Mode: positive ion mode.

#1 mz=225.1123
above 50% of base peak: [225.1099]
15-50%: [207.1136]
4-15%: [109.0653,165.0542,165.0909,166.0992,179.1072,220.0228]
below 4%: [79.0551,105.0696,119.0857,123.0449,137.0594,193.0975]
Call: Losses from the precursor: CH2O2 to 179.1072, C2H4O2 to 165.0909, C6H10O4 to 79.0551. Low-mass fragments fit 119.0857 C9H11+, 109.0653 C7H9O+. RT = 1.3 min

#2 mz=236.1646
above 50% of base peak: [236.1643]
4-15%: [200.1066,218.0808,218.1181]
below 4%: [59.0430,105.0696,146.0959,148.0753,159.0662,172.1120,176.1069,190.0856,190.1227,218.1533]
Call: Tentative composition C14H22NO2+. RT = 1.3 min

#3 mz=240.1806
above 50% of base peak: [89.0602 [C4H9O2+],195.1227 [C8H19O5+ (loss of C2H7N)]]
15-50%: [133.0860,182.1542]
4-15%: [107.0704 [C4H11O3+],148.0753,151.0965 [C6H15O4+ (loss of C4H11NO)],177.1120 [C8H17O4+ (loss of C2H9NO)],180.1387,208.0236,220.7937,220.8159,222.0756,222.1483]
Call: Tentative composition C10H26NO5+. RT = 1.3 min.
Candidates for C10H22O5 [M+NH4]+, with the chance of each: 3,6,9,12-Tetraoxatetradecan-1-ol, CCOCCOCCOCCOCCO 0.23; something else 0.77

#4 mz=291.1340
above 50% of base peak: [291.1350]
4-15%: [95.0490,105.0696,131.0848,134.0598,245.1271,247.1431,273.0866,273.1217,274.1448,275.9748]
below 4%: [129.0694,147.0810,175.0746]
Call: Tentative composition C15H19N2O4+. RT = 1.3 min

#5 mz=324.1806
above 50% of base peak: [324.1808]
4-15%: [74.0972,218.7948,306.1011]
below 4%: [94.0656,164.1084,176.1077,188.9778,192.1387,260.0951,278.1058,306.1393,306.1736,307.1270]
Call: Tentative composition C17H26NO5+. RT = 1.4 min

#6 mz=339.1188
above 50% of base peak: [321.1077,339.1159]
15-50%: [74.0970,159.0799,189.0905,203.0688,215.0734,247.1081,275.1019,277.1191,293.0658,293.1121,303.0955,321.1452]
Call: Tentative composition C15H19N2O7+. RT = 1.4 min

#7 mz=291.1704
above 50% of base peak: [273.1598 [C16H21N2O2+ (loss of H2O)],291.1723 [C16H23N2O3+ (precursor)]]
15-50%: [273.1238]
4-15%: [84.0816 [C5H10N+],111.0443 [C6H7O2+],136.0759 [C8H10NO+],152.1434 [C10H18N+],169.0984 [C8H13N2O2+],175.0751 [C11H11O2+],189.0913 [C12H13O2+],205.0985 [C11H13N2O2+ (loss of C5H10O)],247.1073 [C13H15N2O3+ (loss of C3H8)],249.1440,273.0868]
Call: C16H23N2O3+; most likely C16H22N2O3 as [M+H]+. No structure assigned. RT = 1.4 min

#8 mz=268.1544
above 50% of base peak: [268.1544 [C14H22NO4+ (precursor)]]
15-50%: [74.0971 [C4H12N+]]
4-15%: [208.1331 [C12H18NO2+ (loss of C2H4O2)],250.1074,250.1452 [C14H20NO3+ (loss of H2O)],250.1796]
below 4%: [70.0657 [C4H8N+],96.0805 [C6H10N+],180.1006,194.0803,206.1166,222.0755,232.0953,250.0732]
Call: C14H22NO4+; most likely C14H21NO4 as [M+H]+. No structure assigned. RT = 1.4 min

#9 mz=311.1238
above 50% of base peak: [293.1130 [C14H17N2O5+ (loss of H2O)],311.1234 [C14H19N2O6+ (precursor)]]
15-50%: [219.0632,265.1173,266.1011,275.1014,293.1512,294.0971 [C14H16NO6+ (loss of NH3)]]
4-15%: [74.0968 [C4H12N+],110.0602 [C6H8NO+],159.0809 [C11H11O+],191.0696,247.1053,249.1254]
Call: Tentative composition C14H19N2O6+. RT = 1.4 min

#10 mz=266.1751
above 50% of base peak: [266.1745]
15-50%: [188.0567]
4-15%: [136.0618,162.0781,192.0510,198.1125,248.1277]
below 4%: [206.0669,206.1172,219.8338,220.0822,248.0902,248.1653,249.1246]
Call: The ion is C15H24NO3+. A better scan would help confirm this. RT = 1.4 min

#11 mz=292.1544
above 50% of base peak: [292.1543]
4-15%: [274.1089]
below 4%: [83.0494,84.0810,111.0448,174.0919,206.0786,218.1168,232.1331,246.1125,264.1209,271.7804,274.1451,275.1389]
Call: C16H22NO4+; most likely C16H21NO4 as [M+H]+. No structure assigned. RT = 1.4 min

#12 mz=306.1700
above 50% of base peak: [306.1702 [C17H24NO4+ (precursor)]]
4-15%: [96.0814 [C6H10N+]]
below 4%: [118.0859 [C5H12NO2+],206.1186 [C12H16NO2+],221.2672,232.0981 [C13H14NO3+ (loss of C4H10O)],242.1172 [C15H16NO2+ (loss of C2H8O2)],246.1148,250.1382,256.1927,274.1451 [C16H20NO3+ (loss of CH4O)],288.1274,288.1611 [C17H22NO3+ (loss of H2O)],289.1178]
Call: Tentative composition C17H24NO4+. RT = 1.4 min.
Candidates for C17H23NO4 [M+H]+, with the chance of each: Lunacridine, COc1c(CC(O)C(C)C)c(=O)n(C)c2c(OC)cccc12 0.17; something else 0.83

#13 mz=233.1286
above 50% of base peak: [233.1288 [C13H17N2O2+ (precursor)]]
4-15%: [187.1240 [C12H15N2+ (loss of CH2O2)],215.1166]
below 4%: [105.0705 [C8H9+],131.0856 [C10H11+],159.0806 [C11H11O+ (loss of C2H6N2O)],159.1176 [C12H15+ (loss of CH2N2O2)],161.0719 [C9H9N2O+ (loss of C4H8O)],173.0956 [C12H13O+ (loss of CH4N2O)],187.0746,189.1396 [C12H17N2+ (loss of CO2)],215.0827,215.1393,216.1384]
Call: C13H17N2O2+; most likely C13H16N2O2 as [M+H]+. No structure assigned. RT = 1.4 min

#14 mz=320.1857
above 50% of base peak: [320.1857 [C18H26NO4+ (precursor)]]
4-15%: [74.0969 [C4H12N+],192.1384 [C12H18NO+],204.1380 [C13H18NO+],208.1335 [C12H18NO2+],220.1647,302.1422]
below 4%: [63.8970,150.0543,220.1415,258.1478,275.1398,302.1059,302.1763 [C18H24NO3+ (loss of H2O)]]
Call: Tentative composition C18H26NO4+. RT = 1.5 min.
Candidates for C18H25NO4 [M+H]+, with the chance of each: Cc1cccc(C2CC(O)C(O)C2NC(=O)C2CCOCC2)c1 0.11; Cc1ccc(C2CC(O)C(O)C2NC(=O)C2CCOCC2)cc1 0.07; something else 0.82

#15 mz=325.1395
above 50% of base peak: [307.1292 [C15H19N2O5+ (loss of H2O)],325.1397 [C15H21N2O6+ (precursor)]]
15-50%: [74.0972 [C4H12N+],140.0707 [C7H10NO2+],168.0658 [C8H10NO3+],261.1223,279.1335,289.1186 [C15H17N2O4+ (loss of 2 H2O)],307.0922,307.1670]
4-15%: [159.0800 [C11H11O+],247.1076 [C13H15N2O3+ (loss of C2H6O3)],279.0969,289.0850]
Call: Tentative composition C15H21N2O6+. RT = 1.5 min

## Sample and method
Source given for the study: environmental samples
Acquired on: Q Exactive HF
Preparation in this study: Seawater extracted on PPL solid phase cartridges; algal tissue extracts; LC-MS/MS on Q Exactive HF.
Material: seawater dissolved organic matter
Water position: Mid_water
Extract: PPL solid phase extraction
Setting: kelp forest site 2
Data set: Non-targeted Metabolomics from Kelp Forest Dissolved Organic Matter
Keywords: Dissolved Organic Matter, DOM, Metabolomics, Kelp, Algae
MassIVE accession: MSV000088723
